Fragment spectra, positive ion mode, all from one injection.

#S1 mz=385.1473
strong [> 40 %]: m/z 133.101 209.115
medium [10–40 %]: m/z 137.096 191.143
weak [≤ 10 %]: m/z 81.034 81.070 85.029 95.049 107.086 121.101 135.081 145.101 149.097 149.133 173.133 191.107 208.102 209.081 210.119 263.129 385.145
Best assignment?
Likely formula C16H26O9 ([M+Na]+, ion C16H26NaO9+). Retention 2.6 min.
Annotated peaks: 385.145: precursor; 263.129: C15H19O4+; 209.115: C10H18NaO3+; 209.081: C11H13O4+; 191.143: C13H19O+; 149.133: C11H17+; 137.096: C9H13O+; 133.101: C10H13+; 107.086: C8H11+; 95.049: C6H7O+; 81.034: C5H5O+

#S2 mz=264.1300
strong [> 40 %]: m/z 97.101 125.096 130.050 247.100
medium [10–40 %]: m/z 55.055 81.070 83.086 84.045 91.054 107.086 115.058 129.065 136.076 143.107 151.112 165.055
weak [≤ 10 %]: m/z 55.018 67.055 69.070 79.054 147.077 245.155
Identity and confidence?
By mass alone: 147.077 C5H11N2O3+, 129.065 C5H9N2O2+, 107.086 C8H11+, 97.101 C7H13+, 91.054 C7H7+, 55.055 C4H7+, 55.018 C3H3O+. Often a marker: 91.054 (benzyl or tropylium); isomers are possible. No confident formula. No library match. Retention 2.6 min.

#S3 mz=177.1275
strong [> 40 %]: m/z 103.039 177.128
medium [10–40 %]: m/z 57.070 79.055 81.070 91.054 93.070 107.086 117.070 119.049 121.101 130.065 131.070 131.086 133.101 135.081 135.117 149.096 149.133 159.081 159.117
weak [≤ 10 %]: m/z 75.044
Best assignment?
Composition C12H17O+; not identified further. May be an in-source fragment. Retention 2.6 min.
Annotated peaks: 177.128: precursor; 159.117: C12H15+ (H2O lost); 149.133: C11H17+ (CO lost); 149.096: C10H13O+ (C2H4 lost); 135.117: C10H15+ (C2H2O lost); 135.081: C9H11O+ (C3H6 lost); 133.101: C10H13+ (C2H4O lost); 131.086: C10H11+ (C2H6O lost); 121.101: C9H13+ (C3H4O lost); 119.049: C8H7O+ (C4H10 lost); 117.070: C9H9+ (C3H8O lost); 107.086: C8H11+ (C4H6O lost); 93.070: C7H9+ (C5H8O lost); 91.054: C7H7+ (C5H10O lost); 81.070: C6H9+ (C6H8O lost); 79.055: C6H7+ (C6H10O lost); 57.070: C4H9+

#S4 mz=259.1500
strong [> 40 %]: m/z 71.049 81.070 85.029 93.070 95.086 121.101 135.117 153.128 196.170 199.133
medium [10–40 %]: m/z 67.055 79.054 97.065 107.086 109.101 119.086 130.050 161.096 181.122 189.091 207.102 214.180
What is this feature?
By mass alone: 135.117 C10H15+, 121.101 C9H13+, 119.086 C9H11+, 109.101 C8H13+, 107.086 C8H11+, 95.086 C7H11+, 93.070 C7H9+, 81.070 C6H9+, 79.054 C6H7+, 67.055 C5H7+. No confident formula. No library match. Retention 2.7 min.

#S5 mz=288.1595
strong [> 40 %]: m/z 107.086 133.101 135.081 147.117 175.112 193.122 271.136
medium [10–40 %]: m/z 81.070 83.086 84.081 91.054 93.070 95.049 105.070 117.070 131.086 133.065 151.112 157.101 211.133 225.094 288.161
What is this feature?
Tentative composition C17H22NO3+. This ion alone may not settle the call. Retention 2.7 min.
Annotated peaks: 288.161: precursor; 211.133: C12H19O3+ (C5H3N lost); 193.122: C12H17O2+ (C5H5NO lost); 175.112: C12H15O+; 157.101: C12H13+; 151.112: C10H15O+; 147.117: C11H15+; 135.081: C9H11O+; 133.101: C10H13+; 133.065: C9H9O+; 131.086: C10H11+; 117.070: C9H9+; 107.086: C8H11+; 105.070: C8H9+; 95.049: C6H7O+; 93.070: C7H9+; 91.054: C7H7+; 84.081: C5H10N+; 83.086: C6H11+; 81.070: C6H9+

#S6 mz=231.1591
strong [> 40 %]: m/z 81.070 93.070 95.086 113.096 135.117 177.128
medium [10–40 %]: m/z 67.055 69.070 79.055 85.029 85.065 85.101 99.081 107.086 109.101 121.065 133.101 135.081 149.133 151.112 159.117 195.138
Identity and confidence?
Losses from the precursor: 2 H2O to 195.138, 3 H2O to 177.128, C6H10O4 to 85.101. By mass alone: 109.101 C8H13+, 99.081 C6H11O+, 95.086 C7H11+, 85.101 C6H13+, 85.065 C5H9O+, 85.029 C4H5O2+, 81.070 C6H9+, 69.070 C5H9+, 67.055 C5H7+. No confident formula. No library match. Retention 2.7 min.

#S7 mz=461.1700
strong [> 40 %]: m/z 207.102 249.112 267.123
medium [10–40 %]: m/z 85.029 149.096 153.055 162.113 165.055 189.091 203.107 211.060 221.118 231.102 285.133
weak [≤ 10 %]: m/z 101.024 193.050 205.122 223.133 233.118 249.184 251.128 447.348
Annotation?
By mass alone: 162.113 C7H16NO3+, 153.055 C8H9O3+, 149.096 C10H13O+, 85.029 C4H5O2+. Candidate ion formulas, none certain: C26H25N2O6+ (97% of fragment height). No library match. Retention 2.7 min.

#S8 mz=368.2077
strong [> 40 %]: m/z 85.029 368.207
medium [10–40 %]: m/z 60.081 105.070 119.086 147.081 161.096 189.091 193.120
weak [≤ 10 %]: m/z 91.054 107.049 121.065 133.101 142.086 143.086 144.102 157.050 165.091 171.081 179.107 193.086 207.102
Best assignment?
Likely formula C19H29NO6 ([M+H]+, ion C19H30NO6+). Retention 2.7 min.
Annotated peaks: 368.207: precursor; 207.102: C12H15O3+; 193.086: C11H13O3+; 189.091: C12H13O2+; 179.107: C11H15O2+; 171.081: C12H11O+; 165.091: C10H13O2+; 161.096: C11H13O+; 157.050: C7H9O4+; 147.081: C10H11O+; 144.102: C7H14NO2+; 143.086: C11H11+; 142.086: C7H12NO2+; 133.101: C10H13+; 121.065: C8H9O+; 119.086: C9H11+; 107.049: C7H7O+; 105.070: C8H9+; 91.054: C7H7+; 85.029: C4H5O2+; 60.081: C3H10N+

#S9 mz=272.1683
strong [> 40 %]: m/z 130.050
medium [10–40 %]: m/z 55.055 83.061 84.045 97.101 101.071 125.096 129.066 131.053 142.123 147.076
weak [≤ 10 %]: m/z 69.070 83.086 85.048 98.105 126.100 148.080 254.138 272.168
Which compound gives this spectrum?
By mass alone: 147.076 C5H11N2O3+, 101.071 C4H9N2O+, 97.101 C7H13+, 84.045 C4H6NO+, 55.055 C4H7+. Often a marker: 84.045 (glutamate or glutamine fragment); isomers are possible. No confident formula. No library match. Retention 2.7 min.

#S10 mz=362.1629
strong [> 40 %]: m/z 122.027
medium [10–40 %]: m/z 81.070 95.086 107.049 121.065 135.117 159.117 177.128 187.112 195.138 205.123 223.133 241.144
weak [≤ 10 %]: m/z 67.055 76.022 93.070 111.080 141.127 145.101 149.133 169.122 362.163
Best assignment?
Likely formula C16H27NO6S ([M+H]+, ion C16H28NO6S+). Likely class: Carboxylic acids and derivatives. Retention 2.7 min.
Annotated peaks: 362.163: precursor; 241.144: C13H21O4+; 223.133: C13H19O3+; 205.123: C13H17O2+; 195.138: C12H19O2+; 187.112: C13H15O+; 177.128: C12H17O+; 169.122: C10H17O2+; 159.117: C12H15+; 149.133: C11H17+; 145.101: C11H13+; 141.127: C9H17O+; 135.117: C10H15+; 122.027: C3H8NO2S+; 121.065: C8H9O+; 111.080: C7H11O+; 107.049: C7H7O+; 95.086: C7H11+; 93.070: C7H9+; 81.070: C6H9+; 76.022: C2H6NS+; 67.055: C5H7+

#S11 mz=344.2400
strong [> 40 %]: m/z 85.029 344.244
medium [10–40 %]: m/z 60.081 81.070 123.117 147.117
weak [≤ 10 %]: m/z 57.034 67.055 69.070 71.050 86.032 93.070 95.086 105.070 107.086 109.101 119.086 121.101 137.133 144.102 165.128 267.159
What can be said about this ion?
By mass alone: 147.117 C11H15+, 123.117 C9H15+, 121.101 C9H13+, 95.086 C7H11+, 85.029 C4H5O2+, 81.070 C6H9+, 60.081 C3H10N+. Often a marker: 85.029 (the acylcarnitine marker); isomers are possible. No confident formula. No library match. Retention 2.7 min.

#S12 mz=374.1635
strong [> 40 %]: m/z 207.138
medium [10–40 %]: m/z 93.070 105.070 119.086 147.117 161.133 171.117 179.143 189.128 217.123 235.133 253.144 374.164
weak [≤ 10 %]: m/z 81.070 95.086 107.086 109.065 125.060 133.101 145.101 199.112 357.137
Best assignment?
Tentative composition C17H28NO6S+. Retention 2.8 min.
Annotated peaks: 374.164: precursor; 357.137: C17H25O6S+ (NH3 lost); 253.144: C14H21O4+; 235.133: C14H19O3+; 217.123: C14H17O2+; 207.138: C13H19O2+; 199.112: C14H15O+; 189.128: C13H17O+; 179.143: C12H19O+; 171.117: C13H15+; 161.133: C12H17+; 147.117: C11H15+; 145.101: C11H13+; 133.101: C10H13+; 125.060: C7H9O2+; 119.086: C9H11+; 109.065: C7H9O+; 107.086: C8H11+; 105.070: C8H9+; 95.086: C7H11+; 93.070: C7H9+; 81.070: C6H9+

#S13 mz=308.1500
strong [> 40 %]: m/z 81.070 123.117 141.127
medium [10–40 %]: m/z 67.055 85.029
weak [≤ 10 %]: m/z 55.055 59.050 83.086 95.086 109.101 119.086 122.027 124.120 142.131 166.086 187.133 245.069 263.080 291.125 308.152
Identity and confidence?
Tentative composition C16H22NO5+. This ion alone may not settle the call. Retention 2.8 min.
Annotated peaks: 308.152: precursor; 187.133: C10H19O3+; 141.127: C9H17O+; 123.117: C9H15+; 85.029: C4H5O2+; 81.070: C6H9+; 67.055: C5H7+

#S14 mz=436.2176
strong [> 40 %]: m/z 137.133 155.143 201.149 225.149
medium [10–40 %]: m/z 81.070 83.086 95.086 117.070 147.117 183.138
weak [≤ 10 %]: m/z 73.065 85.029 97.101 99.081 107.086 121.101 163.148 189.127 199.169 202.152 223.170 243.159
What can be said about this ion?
Candidate ion formulas, none certain: C19H34NO10+ (97% of fragment height). If right, neutral C19H30O10, [M+NH4]+. If C19H34NO10+: peaks explained: 243.159 C13H23O4+, 225.149 C13H21O3+, 223.170 C14H23O2+, 201.149 C11H21O3+, 199.169 C12H23O2+, 189.127 C13H17O+, 183.138 C11H19O2+, 163.148 C12H19+, 155.143 C10H19O+, 147.117 C11H15+, 137.133 C10H17+, 121.101 C9H13+, 117.070 C9H9+, 107.086 C8H11+, 99.081 C6H11O+, 97.101 C7H13+, 95.086 C7H11+, 85.029 C4H5O2+, 83.086 C6H11+, 81.070 C6H9+, 73.065 C4H9O+. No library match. Retention 2.8 min.

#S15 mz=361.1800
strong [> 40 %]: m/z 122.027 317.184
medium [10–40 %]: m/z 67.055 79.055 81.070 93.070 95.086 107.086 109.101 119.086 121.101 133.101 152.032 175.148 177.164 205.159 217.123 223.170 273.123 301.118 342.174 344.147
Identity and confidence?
By mass alone: 133.101 C10H13+, 121.101 C9H13+, 119.086 C9H11+, 109.101 C8H13+, 107.086 C8H11+, 95.086 C7H11+, 93.070 C7H9+, 81.070 C6H9+, 79.055 C6H7+, 67.055 C5H7+. No confident formula. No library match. Retention 2.8 min.

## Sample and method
Sample origin: Homo sapiens
Acquired on: Q Exactive
Preparation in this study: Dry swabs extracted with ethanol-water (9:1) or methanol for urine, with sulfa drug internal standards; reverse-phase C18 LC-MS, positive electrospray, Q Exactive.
Run details: material: urine; clinical group: healthy; method: C18 positive ESI, Q Exactive; extract: methanol
Dataset: Amerindians UrbanizationGradient
Keywords: feces, urine, skin, urban
MassIVE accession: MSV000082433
